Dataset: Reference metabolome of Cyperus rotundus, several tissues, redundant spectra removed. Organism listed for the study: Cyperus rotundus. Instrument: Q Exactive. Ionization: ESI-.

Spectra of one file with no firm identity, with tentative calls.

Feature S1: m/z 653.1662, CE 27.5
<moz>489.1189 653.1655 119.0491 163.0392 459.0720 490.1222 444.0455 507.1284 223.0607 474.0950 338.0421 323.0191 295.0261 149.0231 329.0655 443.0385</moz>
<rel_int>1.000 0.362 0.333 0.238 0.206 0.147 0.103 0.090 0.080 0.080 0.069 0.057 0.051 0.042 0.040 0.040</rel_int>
Ion formula probably C36H29O12-.

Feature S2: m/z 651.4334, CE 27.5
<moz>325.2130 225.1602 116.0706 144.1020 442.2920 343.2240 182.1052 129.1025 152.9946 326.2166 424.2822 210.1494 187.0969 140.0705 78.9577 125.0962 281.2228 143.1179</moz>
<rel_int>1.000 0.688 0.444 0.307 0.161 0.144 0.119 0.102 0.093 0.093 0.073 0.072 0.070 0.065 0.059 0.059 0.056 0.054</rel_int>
Ion formula probably C34H59N4O8-.

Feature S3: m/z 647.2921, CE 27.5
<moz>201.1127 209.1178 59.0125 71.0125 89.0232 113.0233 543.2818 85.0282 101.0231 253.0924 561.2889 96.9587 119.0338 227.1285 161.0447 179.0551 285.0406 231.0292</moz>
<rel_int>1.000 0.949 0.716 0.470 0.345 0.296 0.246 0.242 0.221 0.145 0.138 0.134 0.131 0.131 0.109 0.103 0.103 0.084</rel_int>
Ion formula probably C30H47O15-. This spectrum alone may not be enough to confirm it.

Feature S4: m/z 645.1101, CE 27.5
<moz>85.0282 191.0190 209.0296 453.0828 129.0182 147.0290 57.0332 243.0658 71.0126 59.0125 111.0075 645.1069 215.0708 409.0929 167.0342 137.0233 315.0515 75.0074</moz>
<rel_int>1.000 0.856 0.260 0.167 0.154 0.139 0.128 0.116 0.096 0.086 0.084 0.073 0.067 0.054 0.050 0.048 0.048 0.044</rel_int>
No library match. Formula candidates: C30H21N4O13- (score 0.23, explains 100%).

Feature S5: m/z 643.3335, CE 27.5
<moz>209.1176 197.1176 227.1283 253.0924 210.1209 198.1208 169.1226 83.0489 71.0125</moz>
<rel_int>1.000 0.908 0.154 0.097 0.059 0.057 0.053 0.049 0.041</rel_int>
C32H51O13-; most likely C32H52O13 as [M-H]-. No structure assigned.

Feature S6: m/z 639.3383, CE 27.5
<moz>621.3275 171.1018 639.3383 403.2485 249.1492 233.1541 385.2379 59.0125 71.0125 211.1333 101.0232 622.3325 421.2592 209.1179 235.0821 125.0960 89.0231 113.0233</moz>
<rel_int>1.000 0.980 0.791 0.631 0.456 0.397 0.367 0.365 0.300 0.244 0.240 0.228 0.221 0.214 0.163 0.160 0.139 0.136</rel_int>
Ion formula probably C33H51O12-.

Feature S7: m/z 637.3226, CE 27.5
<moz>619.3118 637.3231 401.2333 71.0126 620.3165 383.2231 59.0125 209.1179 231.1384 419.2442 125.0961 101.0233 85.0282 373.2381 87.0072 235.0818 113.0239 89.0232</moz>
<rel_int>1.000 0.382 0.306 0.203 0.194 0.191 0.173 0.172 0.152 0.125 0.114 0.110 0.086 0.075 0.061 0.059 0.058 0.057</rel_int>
Ion formula probably C33H49O12-.

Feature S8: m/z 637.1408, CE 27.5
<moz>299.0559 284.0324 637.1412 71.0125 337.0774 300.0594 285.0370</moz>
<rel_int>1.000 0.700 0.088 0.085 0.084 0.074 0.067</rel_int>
[M-H]- of C28H30O17; a weak lead is COc1cc(-c2cc(=O)c3c(O)cc(OC4OC(CO)C(O)C(O)C4OC4OC(C(=O)O)C(O)C(O)C4O)cc3o2)ccc1O or something close to it. Class: Flavonoids.

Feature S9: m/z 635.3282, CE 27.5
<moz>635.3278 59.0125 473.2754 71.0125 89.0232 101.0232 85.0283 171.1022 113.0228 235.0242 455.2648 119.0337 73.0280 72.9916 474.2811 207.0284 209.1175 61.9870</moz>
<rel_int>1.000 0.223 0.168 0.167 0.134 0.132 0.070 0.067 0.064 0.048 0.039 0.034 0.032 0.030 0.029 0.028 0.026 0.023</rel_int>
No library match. No confident formula. Precursor loses C6H10O5 to 473.2754, C6H12O6 to 455.2648.

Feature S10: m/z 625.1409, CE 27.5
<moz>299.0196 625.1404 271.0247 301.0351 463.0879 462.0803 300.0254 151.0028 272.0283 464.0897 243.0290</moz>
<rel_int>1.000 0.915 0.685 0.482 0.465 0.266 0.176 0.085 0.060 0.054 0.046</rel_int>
[M-H]- of C27H30O17; a weak lead is q-Gal-glu, O=c1c(OC2OC(CO)C(O)C(O)C2O)c(-c2ccc(O)c(O)c2)oc2cc(OC3OC(CO)C(O)C(O)C3O)cc(O)c12 or something close to it.
Possible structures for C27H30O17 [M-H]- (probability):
  65% q-Gal-glu, O=c1c(OC2OC(CO)C(O)C(O)C2O)c(-c2ccc(O)c(O)c2)oc2cc(OC3OC(CO)C(O)C(O)C3O)cc(O)c12
  4% COC1OC(Oc2cc(O)c3c(=O)c(OC4OC(CO)C(O)C(O)C4O)c(-c4ccc(O)c(O)c4)oc3c2)C(O)C(O)C1O
  31% other

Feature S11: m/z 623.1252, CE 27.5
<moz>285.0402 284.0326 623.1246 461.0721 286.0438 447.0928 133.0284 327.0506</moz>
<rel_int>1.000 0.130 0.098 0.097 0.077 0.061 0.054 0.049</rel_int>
[M-H]- of C27H28O17; a weak lead is Luteolin 7-glucuronide-3'-glucoside, O=C(O)C1OC(Oc2cc(O)c3c(=O)cc(-c4ccc(O)c(OC5OC(CO)C(O)C(O)C5O)c4)oc3c2)C(O)C(O)C1O or something close to it.
Possible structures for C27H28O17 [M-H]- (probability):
  30% Luteolin 4'-glucoside 7-galacturonide, O=C(O)C1OC(Oc2cc(O)c3c(=O)cc(-c4ccc(OC5OC(CO)C(O)C(O)C5O)c(O)c4)oc3c2)C(O)C(O)C1O
  14% O=C(O)C1OC(Oc2cc(-c3cc(=O)c4c(O)cc(OC5OC(CO)C(O)C(O)C5O)cc4o3)ccc2O)C(O)C(O)C1O
  9% Luteolin 7-glucuronide-3'-glucoside, O=C(O)C1OC(Oc2cc(O)c3c(=O)cc(-c4ccc(O)c(OC5OC(CO)C(O)C(O)C5O)c4)oc3c2)C(O)C(O)C1O
  47% other

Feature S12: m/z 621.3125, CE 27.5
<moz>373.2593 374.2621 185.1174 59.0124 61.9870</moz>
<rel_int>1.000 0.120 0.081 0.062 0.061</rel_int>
C29H49O14-; most likely C29H50O14 as [M-H]-. No structure assigned.

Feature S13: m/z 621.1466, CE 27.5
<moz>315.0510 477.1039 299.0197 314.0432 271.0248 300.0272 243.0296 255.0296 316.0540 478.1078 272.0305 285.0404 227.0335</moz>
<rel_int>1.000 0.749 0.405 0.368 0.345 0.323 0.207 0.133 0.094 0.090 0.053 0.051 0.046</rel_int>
[M-H]- of C28H30O16; a weak lead is COc1cc(-c2oc3cc(O)cc(O)c3c(=O)c2OC2OC(COC(=O)CC(C)(O)CC(=O)O)C(O)C(O)C2O)ccc1O or something close to it.

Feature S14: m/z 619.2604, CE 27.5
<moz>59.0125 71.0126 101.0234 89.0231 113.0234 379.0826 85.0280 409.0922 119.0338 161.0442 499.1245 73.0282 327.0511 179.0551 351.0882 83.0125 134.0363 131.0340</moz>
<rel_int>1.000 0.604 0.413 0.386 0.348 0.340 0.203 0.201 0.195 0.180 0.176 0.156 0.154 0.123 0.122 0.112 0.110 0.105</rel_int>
Ion formula probably C28H43O15-. This spectrum alone may not be enough to confirm it.

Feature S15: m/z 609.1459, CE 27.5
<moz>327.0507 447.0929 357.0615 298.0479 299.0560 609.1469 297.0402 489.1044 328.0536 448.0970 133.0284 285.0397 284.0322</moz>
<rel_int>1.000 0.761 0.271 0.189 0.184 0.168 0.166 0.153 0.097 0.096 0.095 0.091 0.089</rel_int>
[M-H]- of C27H30O16; a weak lead is Orientin 7-glucoside, O=c1cc(-c2ccc(O)c(O)c2)oc2c(C3OC(CO)C(O)C(O)C3O)c(OC3OC(CO)C(O)C(O)C3O)cc(O)c12 or something close to it.

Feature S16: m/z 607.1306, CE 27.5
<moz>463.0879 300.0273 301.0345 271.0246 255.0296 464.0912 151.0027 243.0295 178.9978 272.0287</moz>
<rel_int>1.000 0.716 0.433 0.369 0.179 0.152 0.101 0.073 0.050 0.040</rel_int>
[M-H]- of C27H28O16; a weak lead is CC(O)(CC(=O)O)CC(=O)OCC1OC(Oc2c(-c3ccc(O)c(O)c3)oc3cc(O)cc(O)c3c2=O)C(O)C(O)C1O or something close to it. Class: Flavonoids.
Possible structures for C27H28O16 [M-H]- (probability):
  29% CC(O)(CC(=O)O)CC(=O)OCC1OC(Oc2c(-c3ccc(O)c(O)c3)oc3cc(O)cc(O)c3c2=O)C(O)C(O)C1O
  71% other

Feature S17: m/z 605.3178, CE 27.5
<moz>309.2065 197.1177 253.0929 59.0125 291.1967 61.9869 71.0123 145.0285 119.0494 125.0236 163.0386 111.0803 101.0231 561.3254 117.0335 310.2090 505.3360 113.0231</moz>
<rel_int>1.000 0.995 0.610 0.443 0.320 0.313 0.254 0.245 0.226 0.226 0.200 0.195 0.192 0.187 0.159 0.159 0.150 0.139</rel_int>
Ion formula probably C29H49O13-. This spectrum alone may not be enough to confirm it.

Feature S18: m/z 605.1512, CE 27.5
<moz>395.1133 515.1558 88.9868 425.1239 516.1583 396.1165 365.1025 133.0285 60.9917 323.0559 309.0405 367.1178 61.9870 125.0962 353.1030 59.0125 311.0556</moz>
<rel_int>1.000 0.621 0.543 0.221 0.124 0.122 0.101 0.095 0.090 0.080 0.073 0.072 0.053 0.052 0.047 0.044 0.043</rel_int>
Ion formula probably C28H29O15-.

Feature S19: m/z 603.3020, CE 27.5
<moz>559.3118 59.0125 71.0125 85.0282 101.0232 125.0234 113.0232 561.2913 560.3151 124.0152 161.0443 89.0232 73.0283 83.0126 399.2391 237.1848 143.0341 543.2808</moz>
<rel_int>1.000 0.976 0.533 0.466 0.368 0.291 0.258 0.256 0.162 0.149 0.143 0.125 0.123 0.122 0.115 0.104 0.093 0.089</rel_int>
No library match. No confident formula. Precursor loses C2H2O to 561.2913, CO2 to 559.3118.

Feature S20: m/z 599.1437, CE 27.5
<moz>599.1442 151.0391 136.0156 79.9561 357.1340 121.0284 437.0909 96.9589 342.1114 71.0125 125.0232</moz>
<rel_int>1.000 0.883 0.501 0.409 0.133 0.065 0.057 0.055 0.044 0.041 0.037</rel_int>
C26H31O14S-; most likely C26H32O14S as [M-H]-. No structure assigned.

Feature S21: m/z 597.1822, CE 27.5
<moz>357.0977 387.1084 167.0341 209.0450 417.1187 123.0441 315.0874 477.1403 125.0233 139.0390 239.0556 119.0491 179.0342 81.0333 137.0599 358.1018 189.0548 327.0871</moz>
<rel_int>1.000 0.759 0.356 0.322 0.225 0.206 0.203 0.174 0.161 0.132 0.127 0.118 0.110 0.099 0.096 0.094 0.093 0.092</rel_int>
Tentatively Phloretin + C-Hex, C-Hex, O=C(CCc1ccc(O)cc1)c1c(O)c(C2OC(CO)C(O)C(O)C2O)c(O)c(C2OC(CO)C(O)C(O)C2O)c1O (C27H34O15, [M-H]-).
Possible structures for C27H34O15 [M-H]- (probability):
  53% Phloretin + C-Hex, C-Hex, O=C(CCc1ccc(O)cc1)c1c(O)c(C2OC(CO)C(O)C(O)C2O)c(O)c(C2OC(CO)C(O)C(O)C2O)c1O
  47% other

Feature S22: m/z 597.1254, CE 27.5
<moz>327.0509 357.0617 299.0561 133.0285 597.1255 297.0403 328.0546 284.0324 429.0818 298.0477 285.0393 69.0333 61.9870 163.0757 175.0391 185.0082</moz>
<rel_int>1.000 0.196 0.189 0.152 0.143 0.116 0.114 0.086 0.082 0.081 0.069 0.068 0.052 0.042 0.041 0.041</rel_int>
C29H25O14-; most likely C29H26O14 as [M-H]-. No structure assigned.

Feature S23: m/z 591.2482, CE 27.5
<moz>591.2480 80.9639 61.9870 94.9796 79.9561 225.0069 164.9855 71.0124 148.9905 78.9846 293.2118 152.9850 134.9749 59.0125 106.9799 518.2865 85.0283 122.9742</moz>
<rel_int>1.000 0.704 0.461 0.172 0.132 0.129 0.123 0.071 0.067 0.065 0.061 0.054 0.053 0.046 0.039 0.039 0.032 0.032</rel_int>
Ion formula probably C27H43O12S-.

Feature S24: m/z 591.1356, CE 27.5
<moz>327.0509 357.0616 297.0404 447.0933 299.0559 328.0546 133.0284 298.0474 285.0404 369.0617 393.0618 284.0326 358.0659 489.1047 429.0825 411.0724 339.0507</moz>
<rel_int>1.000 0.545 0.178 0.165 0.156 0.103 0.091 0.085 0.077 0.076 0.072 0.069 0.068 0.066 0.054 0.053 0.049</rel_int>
[M-H]- of C27H28O15; a weak lead is CC(O)(CC(=O)O)CC(=O)OCC1OC(c2c(O)cc(O)c3c(=O)cc(-c4ccc(O)c(O)c4)oc23)C(O)C(O)C1O or something close to it.
Possible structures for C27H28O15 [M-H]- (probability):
  10% CC(O)(CC(=O)O)CC(=O)OCC1OC(c2c(O)cc(O)c3c(=O)cc(-c4ccc(O)c(O)c4)oc23)C(O)C(O)C1O
  90% other

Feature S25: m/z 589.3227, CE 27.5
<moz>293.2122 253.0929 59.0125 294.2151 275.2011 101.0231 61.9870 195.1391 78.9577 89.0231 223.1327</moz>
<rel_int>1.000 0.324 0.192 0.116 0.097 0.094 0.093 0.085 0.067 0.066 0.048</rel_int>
Tentatively the lipid MGMG 19:3;O (C28H48O10, [M+HCOO]-).
